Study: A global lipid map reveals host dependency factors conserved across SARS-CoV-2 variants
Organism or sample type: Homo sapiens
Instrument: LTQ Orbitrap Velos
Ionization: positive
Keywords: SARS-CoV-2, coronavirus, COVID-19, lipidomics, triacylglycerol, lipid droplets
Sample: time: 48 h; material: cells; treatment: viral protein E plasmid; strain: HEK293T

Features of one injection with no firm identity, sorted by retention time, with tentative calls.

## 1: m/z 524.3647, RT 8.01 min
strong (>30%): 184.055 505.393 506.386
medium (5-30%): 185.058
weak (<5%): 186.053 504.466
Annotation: Composition C26H53NO7P+; not identified further. The selected precursor is its M+2 isotope peak.

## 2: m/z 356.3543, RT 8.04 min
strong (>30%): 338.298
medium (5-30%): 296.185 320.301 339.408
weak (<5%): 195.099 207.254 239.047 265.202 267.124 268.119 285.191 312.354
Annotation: Ion formula probably C22H46NO2+. Much of the strong signal is not assigned to this ion.

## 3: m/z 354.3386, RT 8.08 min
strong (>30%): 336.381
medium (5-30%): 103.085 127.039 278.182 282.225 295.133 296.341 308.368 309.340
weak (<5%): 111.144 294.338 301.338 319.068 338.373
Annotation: Ion formula probably C22H44NO2+. Much of the strong signal is not assigned to this ion.

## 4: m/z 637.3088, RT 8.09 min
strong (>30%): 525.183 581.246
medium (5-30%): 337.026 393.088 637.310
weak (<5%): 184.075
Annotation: Precursor loses C4H8 to 581.246. Tentative formulas, best first: C28H46N4NaO11+ (97% of fragment height). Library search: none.

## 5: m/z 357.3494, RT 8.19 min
strong (>30%): 296.297 [C19H38NO+]
medium (5-30%): 357.354 [C21H45N2O2+ precursor]
Annotation: Ion C21H45N2O2+, likely [M+H]+ of C21H44N2O2; structure open. A better scan would help confirm this.
Candidates for C21H44N2O2 [M+H]+, with the chance of each: 3-(hexadecanoylamino)-N,N-dimethylpropan-1-amine oxide, CCCCCCCCCCCCCCCC(=O)NCCC[N+](C)(C)[O-]: 45%; none of these: 55%

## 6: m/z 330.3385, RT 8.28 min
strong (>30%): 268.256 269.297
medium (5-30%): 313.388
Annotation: Ion formula probably C20H44NO2+. Much of the strong signal is not assigned to this ion.

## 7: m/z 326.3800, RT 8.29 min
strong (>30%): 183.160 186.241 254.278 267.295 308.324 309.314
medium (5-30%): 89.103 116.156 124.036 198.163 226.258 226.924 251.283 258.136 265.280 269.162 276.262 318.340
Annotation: Ion formula probably C22H48N+. Much of the strong signal is not assigned to this ion.

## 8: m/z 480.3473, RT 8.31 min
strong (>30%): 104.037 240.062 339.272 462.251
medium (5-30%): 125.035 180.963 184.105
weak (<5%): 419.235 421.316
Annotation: Composition C24H51NO6P+; not identified further. A better scan would help confirm this. Much of the strong signal is not assigned to this ion.

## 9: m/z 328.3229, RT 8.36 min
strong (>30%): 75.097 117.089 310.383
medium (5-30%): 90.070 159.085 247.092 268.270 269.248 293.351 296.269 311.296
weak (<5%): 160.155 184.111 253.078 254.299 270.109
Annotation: Ion formula probably C20H42NO2+. Much of the strong signal is not assigned to this ion.

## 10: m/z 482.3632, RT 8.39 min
strong (>30%): 104.108 [C5H14NO+] 482.363 [C24H53NO6P+ precursor]
medium (5-30%): 184.074 [C5H15NO4P+]
Annotation: Likely the lipid LPC O-16:0 (C24H52NO6P, [M+H]+).

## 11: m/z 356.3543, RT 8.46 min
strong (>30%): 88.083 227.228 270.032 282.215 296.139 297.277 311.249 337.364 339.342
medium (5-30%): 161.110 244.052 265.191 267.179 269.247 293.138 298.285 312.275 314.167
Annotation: Ion formula probably C22H46NO2+. Much of the strong signal is not assigned to this ion.

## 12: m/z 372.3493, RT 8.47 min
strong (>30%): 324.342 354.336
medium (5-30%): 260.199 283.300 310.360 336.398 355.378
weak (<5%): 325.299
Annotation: Ion formula probably C22H46NO3+.

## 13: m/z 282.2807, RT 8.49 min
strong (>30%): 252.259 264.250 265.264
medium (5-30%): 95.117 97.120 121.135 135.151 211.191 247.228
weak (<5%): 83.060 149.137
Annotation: Ion formula probably C18H36NO+. Much of the strong signal is not assigned to this ion.

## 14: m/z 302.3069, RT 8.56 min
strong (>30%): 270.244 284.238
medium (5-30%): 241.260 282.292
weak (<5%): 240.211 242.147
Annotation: Composition C18H40NO2+; not identified further. Much of the strong signal is not assigned to this ion.

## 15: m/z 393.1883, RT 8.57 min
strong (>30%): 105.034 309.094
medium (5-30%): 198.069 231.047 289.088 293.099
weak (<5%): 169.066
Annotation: Tentative formulas, best first: C25H26FO3+ (100% of fragment height). If C25H26FO3+: fragment formulas: 309.094 C19H14FO3+, 293.099 C19H14FO2+, 289.088 C19H13O3+, 231.047 C13H8FO3+, 169.066 C12H9O+, 105.034 C7H5O+. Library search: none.

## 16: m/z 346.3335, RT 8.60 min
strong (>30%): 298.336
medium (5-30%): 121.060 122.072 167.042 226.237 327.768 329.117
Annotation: Ion formula probably C20H44NO3+. Much of the strong signal is not assigned to this ion.

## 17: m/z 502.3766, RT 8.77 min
strong (>30%): 121.066 [C8H9O+] 133.087 165.092 [C10H13O2+] 247.207 [C17H27O+] 291.234 359.209 [C18H31O7+]
medium (5-30%): 121.029 [C7H5O2+] 147.081 [C10H11O+] 149.097 [C10H13O+] 161.795 177.113 209.118 [C12H17O3+] 264.268 271.155 [C14H23O5+] 360.245 375.104 430.379 431.987
Annotation: [M+NH4]+ of C27H48O7; a weak lead is CCCCCCCCCc1ccc(OCCOCCOCCOCCOCCOCCO)cc1 or something close to it. Likely class: Benzene and substituted derivatives.
Candidates for C27H48O7 [M+NH4]+, with the chance of each: CCCCCCCCCc1ccc(OCCOCCOCCOCCOCCOCCO)cc1: 37%; CCCCCCC(C)(C)c1ccc(OCCOCCOCCOCCOCCOCCO)cc1: 29%; CCC(C)CCC(CC)c1ccc(OCCOCCOCCOCCOCCOCCO)cc1: 4%; none of these: 30%

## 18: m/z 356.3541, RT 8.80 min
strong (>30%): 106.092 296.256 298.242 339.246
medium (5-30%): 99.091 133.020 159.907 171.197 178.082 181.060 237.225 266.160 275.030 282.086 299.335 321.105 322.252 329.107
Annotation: Ion formula probably C22H46NO2+. Much of the strong signal is not assigned to this ion.

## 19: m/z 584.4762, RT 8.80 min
strong (>30%): 133.087 [C6H13O3+]
medium (5-30%): 97.102 [C7H13+] 117.092 [C6H13O2+] 177.113 [C8H17O4+] 371.234
weak (<5%): 123.947 184.790 247.960 279.708 342.388 433.985
Annotation: [M+NH4]+ of C30H62O9; a weak lead is CCCCCCCCCCCCCCOCCOCCOCCOCCOCCOCCOCCOCCO or something close to it.
Candidates for C30H62O9 [M+NH4]+, with the chance of each: CCCCCCCCCCCCCCOCCOCCOCCOCCOCCOCCOCCOCCO: 66%; CCCCCCCCOCCOCCOCCOCCOCCOCCOCCOCCOCCCCCC: 6%; CCCCCCCOCCOCCOCCOCCOCCOCCOCCOCCOCCCCCCC: 4%; CCCCCCCCCCOCCOCCOCCOCCOCCOCCOCCOCCOCCCC: 4%; none of these: 20%

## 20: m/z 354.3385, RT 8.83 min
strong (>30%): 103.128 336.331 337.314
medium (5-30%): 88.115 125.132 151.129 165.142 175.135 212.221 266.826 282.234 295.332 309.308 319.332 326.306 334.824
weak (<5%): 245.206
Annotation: Ion formula probably C22H44NO2+.

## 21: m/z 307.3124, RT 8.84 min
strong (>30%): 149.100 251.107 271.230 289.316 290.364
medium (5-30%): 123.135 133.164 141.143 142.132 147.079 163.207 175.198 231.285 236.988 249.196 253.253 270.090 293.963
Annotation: Ion formula probably C20H39N2+. A better scan would help confirm this. Much of the strong signal is not assigned to this ion.

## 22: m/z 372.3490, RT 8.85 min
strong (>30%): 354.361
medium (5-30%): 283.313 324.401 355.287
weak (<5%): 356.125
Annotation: Ion formula probably C22H46NO3+. Much of the strong signal is not assigned to this ion.

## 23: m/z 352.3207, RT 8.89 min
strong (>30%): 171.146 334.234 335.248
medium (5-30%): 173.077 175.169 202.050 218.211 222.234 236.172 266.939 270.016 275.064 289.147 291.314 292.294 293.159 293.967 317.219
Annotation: Ion formula probably C20H43NNaO2+. This ion alone may not settle the call. Much of the strong signal is not assigned to this ion.

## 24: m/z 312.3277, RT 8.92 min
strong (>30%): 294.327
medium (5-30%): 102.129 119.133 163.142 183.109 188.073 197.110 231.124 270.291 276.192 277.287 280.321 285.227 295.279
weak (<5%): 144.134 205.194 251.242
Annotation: Ion formula probably C20H42NO+. A better scan would help confirm this. Much of the strong signal is not assigned to this ion.

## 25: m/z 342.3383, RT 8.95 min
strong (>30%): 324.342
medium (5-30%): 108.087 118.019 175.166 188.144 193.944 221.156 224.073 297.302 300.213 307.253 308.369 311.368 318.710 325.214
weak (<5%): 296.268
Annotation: Ion formula probably C21H44NO2+. Much of the strong signal is not assigned to this ion.
